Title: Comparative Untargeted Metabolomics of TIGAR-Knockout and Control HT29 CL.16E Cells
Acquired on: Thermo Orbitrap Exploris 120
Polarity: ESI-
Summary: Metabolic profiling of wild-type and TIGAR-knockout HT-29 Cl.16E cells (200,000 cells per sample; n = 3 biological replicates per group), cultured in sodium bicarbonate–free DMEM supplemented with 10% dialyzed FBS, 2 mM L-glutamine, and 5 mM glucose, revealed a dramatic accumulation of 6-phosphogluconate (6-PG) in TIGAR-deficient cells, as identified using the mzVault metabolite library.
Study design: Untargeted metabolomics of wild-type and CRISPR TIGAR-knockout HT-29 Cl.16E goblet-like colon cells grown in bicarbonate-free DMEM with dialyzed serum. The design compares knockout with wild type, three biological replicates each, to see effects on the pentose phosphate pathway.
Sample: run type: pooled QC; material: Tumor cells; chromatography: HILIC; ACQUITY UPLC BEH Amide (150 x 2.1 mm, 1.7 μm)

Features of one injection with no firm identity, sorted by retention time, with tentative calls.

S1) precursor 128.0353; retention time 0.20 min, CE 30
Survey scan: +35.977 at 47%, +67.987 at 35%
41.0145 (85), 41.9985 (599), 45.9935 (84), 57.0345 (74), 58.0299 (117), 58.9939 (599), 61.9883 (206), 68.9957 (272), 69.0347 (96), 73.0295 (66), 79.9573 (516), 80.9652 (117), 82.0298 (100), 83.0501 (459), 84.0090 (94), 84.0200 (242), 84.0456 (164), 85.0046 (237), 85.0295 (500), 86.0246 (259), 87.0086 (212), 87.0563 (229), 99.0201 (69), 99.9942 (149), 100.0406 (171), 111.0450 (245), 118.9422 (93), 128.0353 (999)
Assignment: Ion formula C5H6NO3-; adduct and structure open.

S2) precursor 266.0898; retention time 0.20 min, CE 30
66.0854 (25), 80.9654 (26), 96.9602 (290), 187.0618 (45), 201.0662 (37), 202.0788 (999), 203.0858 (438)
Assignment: Ion formula probably C10H12N5O4-. Much of the strong signal is not assigned to this ion.

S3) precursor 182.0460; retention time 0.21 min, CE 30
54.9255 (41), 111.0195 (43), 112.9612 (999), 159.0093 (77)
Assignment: Ion formula probably C8H8NO4-. This ion alone may not settle the call. Much of the strong signal is not assigned to this ion. The spectrum may be mixed.

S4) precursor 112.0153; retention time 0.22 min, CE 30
41.0034 (170, C2HO- (CHN3O lost)), 41.0145 (279), 41.9985 (751, CNO- (C2H2N2O lost)), 42.9163 (37), 49.0109 (41), 68.0256 (121), 68.9957 (999), 84.9932 (91), 85.0048 (56, C2HN2O2- (HCN lost)), 87.0981 (43), 112.0156 (812, C3H2N3O2- precursor)
Assignment: Ion C3H2N3O2-, likely [M-H]- of C3H3N3O2; structure open. The spectrum may be mixed.
Ranked candidates for C3H3N3O2 [M-H]-: 2H-1,2,4-triazine-3,5-dione, O=c1cn[nH]c(=O)[nH]1: 0.07; 2-amino-1H-imidazole-4,5-dione, NC1=NC(=O)C(=O)N1: 0.07; 1H-1,3,5-triazine-2,4-dione, O=c1nc[nH]c(=O)[nH]1: 0.05; none of these: 0.81

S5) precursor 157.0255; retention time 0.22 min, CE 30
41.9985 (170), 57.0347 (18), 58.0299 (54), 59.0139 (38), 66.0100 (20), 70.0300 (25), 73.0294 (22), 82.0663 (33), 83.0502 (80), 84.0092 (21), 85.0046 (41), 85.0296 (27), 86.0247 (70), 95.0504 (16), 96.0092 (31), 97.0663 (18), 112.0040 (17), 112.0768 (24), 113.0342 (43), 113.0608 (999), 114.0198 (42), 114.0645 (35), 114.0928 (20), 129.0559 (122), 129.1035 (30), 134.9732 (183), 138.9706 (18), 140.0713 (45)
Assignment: Ion formula C5H5N2O4-; adduct and structure open. Much of the strong signal is not assigned to this ion. The spectrum may be mixed.

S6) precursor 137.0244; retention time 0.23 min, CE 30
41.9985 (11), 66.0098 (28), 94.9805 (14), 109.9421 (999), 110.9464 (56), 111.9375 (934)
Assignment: Ion C7H5O3-, likely [M-H]- of C7H6O3; structure open. Much of the strong signal is not assigned to this ion.

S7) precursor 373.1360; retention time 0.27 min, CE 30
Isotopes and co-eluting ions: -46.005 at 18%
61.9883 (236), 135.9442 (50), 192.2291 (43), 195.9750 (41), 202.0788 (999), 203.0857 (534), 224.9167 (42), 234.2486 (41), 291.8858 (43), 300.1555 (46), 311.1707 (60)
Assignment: Tentative formulas, best first: C17H26ClN2O3S-, score 0.15.

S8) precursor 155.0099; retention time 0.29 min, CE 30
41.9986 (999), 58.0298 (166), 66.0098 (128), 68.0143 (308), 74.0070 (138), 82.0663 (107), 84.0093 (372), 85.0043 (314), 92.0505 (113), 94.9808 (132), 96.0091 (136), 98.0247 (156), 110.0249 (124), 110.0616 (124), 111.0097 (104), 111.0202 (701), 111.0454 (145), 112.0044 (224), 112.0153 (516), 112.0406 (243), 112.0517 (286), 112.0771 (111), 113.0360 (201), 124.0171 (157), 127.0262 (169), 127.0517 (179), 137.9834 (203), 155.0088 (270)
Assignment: Neutral losses: CO2 to 111.0202. Small ions: 112.0044 C4H2NO3-, 111.0202 C4H3N2O2-, 96.0091 C4H2NO2-, 84.0093 C3H2NO2-, 68.0143 C3H2NO-. The spectrum may be mixed.
